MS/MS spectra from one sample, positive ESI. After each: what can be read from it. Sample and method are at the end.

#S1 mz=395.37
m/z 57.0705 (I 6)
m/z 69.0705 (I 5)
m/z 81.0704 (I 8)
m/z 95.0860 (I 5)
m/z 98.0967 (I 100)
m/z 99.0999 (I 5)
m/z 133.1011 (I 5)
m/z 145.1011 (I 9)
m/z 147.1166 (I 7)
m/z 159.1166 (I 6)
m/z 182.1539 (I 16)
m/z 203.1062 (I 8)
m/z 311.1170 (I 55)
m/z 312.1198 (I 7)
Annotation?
Fragments with one fitting formula: 159.1166 C12H15+, 147.1166 C11H15+, 145.1011 C11H13+, 98.0967 C6H12N+, 95.0860 C7H11+, 81.0704 C6H9+, 57.0705 C4H9+. No formula scored well. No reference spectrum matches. Eluted at 10.7 min.

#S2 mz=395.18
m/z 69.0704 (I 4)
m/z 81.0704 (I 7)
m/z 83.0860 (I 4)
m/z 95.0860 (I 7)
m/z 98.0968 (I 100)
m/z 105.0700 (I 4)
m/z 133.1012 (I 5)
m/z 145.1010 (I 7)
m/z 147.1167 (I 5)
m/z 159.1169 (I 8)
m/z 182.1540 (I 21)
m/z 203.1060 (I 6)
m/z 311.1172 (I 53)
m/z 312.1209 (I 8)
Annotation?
Fragments with one fitting formula: 159.1169 C12H15+, 145.1010 C11H13+, 98.0968 C6H12N+, 95.0860 C7H11+, 81.0704 C6H9+. No formula scored well. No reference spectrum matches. Eluted at 10.7 min.

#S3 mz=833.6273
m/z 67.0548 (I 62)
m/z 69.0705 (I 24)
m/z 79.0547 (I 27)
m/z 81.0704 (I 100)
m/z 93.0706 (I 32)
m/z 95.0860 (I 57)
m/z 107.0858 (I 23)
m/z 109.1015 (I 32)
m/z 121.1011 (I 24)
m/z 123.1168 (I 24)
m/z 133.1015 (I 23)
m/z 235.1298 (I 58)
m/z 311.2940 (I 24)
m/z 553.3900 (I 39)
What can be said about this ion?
Fragments with one fitting formula: 133.1015 C10H13+, 123.1168 C9H15+, 121.1011 C9H13+, 109.1015 C8H13+, 107.0858 C8H11+, 95.0860 C7H11+, 93.0706 C7H9+, 81.0704 C6H9+, 79.0547 C6H7+, 69.0705 C5H9+, 67.0548 C5H7+. No formula scored well. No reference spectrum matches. Eluted at 10.7 min.

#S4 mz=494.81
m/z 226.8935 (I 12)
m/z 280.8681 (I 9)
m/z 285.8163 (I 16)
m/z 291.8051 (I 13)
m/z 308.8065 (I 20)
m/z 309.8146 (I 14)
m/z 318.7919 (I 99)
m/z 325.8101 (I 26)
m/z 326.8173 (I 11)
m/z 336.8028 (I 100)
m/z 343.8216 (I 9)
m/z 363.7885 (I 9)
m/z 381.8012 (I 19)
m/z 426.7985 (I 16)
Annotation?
Likely inorganic or metal-containing ion. Eluted at 10.7 min.

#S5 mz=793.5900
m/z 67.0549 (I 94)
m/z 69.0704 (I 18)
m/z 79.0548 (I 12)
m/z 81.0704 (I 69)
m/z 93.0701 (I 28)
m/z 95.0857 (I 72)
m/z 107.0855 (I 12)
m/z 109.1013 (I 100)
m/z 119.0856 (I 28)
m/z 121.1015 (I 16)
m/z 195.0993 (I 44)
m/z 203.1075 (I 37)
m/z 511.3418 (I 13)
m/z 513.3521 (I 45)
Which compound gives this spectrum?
Fragments with one fitting formula: 121.1015 C9H13+, 119.0856 C9H11+, 109.1013 C8H13+, 107.0855 C8H11+, 95.0857 C7H11+, 93.0701 C7H9+, 81.0704 C6H9+, 79.0548 C6H7+, 69.0704 C5H9+, 67.0549 C5H7+. No formula scored well. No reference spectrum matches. Eluted at 10.7 min.

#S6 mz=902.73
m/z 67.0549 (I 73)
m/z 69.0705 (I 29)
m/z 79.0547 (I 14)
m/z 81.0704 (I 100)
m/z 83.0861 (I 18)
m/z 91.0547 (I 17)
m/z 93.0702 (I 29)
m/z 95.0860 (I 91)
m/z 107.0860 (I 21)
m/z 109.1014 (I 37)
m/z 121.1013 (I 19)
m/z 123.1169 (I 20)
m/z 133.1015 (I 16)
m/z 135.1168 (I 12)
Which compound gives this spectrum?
Best ion formula, uncertain: C57H98NaO6+. Eluted at 10.7 min.

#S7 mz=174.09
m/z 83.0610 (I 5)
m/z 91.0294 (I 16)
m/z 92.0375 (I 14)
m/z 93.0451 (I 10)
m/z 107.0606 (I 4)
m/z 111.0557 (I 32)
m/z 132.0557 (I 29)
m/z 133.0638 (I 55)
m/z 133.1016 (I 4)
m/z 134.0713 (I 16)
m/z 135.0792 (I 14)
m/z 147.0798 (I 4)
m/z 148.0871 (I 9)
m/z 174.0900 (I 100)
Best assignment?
Fragments with one fitting formula: 134.0713 C7H8N3+, 132.0557 C7H6N3+, 107.0606 C6H7N2+. No formula scored well. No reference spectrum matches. Eluted at 10.7 min.

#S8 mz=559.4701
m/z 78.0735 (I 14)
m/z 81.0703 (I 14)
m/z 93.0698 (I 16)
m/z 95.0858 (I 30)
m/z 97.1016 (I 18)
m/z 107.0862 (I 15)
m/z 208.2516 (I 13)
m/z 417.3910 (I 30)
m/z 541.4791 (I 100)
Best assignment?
Fragments with one fitting formula: 107.0862 C8H11+, 97.1016 C7H13+, 95.0858 C7H11+, 93.0698 C7H9+, 81.0703 C6H9+. No formula scored well. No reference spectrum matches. Eluted at 10.8 min.

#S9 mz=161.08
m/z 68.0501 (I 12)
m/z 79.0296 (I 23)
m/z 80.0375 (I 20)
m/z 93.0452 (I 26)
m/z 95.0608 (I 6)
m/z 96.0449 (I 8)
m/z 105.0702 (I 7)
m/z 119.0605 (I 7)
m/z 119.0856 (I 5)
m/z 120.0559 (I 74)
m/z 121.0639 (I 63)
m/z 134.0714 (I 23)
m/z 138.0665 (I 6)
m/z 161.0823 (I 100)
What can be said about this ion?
Fragments with one fitting formula: 96.0449 C5H6NO+, 95.0608 C5H7N2+, 93.0452 C5H5N2+, 79.0296 C4H3N2+, 68.0501 C4H6N+. No formula scored well. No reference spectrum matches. Eluted at 10.8 min.

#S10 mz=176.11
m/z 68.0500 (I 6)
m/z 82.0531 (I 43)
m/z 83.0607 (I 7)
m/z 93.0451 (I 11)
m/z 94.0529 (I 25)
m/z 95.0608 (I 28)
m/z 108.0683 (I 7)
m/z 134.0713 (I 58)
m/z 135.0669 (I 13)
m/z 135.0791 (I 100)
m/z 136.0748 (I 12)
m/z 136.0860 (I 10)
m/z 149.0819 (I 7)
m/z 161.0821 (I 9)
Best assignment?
No formula scored well. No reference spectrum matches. Eluted at 10.8 min.

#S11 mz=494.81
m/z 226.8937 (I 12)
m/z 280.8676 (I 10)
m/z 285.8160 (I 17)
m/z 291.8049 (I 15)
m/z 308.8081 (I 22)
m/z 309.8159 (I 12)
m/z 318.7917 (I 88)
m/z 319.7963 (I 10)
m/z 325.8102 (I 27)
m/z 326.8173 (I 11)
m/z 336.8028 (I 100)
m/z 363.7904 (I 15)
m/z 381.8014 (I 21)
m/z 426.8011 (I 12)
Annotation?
Likely inorganic or metal-containing ion. Eluted at 10.8 min.

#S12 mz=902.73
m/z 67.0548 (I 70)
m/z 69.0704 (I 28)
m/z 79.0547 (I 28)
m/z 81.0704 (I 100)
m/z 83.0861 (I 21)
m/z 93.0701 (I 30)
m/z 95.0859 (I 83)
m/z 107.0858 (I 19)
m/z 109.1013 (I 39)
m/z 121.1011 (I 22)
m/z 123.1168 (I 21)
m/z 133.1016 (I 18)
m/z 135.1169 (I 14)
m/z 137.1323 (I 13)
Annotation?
Best ion formula, uncertain: C57H98NaO6+. Eluted at 10.8 min.

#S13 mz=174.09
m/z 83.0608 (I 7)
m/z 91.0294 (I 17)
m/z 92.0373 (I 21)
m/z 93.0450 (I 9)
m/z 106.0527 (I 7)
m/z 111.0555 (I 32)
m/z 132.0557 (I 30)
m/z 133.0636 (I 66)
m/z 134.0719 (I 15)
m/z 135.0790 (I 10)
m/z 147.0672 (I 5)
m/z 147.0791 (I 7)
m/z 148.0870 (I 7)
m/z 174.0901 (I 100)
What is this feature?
Fragments with one fitting formula: 132.0557 C7H6N3+. No formula scored well. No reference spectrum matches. Eluted at 10.8 min.

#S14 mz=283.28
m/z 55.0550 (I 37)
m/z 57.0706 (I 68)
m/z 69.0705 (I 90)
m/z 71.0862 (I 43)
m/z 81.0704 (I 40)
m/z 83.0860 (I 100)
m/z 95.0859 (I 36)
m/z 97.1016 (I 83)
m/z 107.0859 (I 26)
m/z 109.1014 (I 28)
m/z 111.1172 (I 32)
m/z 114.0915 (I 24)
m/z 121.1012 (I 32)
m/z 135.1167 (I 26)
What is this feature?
Fragments with one fitting formula: 83.0860 C6H11+, 81.0704 C6H9+, 71.0862 C5H11+, 69.0705 C5H9+, 57.0706 C4H9+, 55.0550 C4H7+. No formula scored well. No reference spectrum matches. Eluted at 10.8 min.

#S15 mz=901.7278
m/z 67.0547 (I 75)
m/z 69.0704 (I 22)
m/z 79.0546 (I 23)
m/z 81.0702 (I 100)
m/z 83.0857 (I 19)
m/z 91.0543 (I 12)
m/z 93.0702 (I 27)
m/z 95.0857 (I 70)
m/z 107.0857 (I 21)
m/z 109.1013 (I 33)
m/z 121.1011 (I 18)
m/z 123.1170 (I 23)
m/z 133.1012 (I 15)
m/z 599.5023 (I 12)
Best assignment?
Fragments with one fitting formula: 133.1012 C10H13+, 123.1170 C9H15+, 121.1011 C9H13+, 109.1013 C8H13+, 107.0857 C8H11+, 95.0857 C7H11+, 93.0702 C7H9+, 91.0543 C7H7+, 83.0857 C6H11+, 81.0702 C6H9+, 79.0546 C6H7+, 69.0704 C5H9+, 67.0547 C5H7+. No formula scored well. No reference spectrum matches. Eluted at 10.8 min.

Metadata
Source: Euphorbiaceae
Acquired on: Q-Exactive Plus
Preparation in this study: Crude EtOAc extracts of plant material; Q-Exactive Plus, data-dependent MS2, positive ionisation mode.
Run details: material: plant crude extract; extract: ethyl acetate; method: Q-Exactive Plus, ddMS2, positive mode; setting: New Caledonia
Dataset: New Caledonian Euphorbiaceae part1
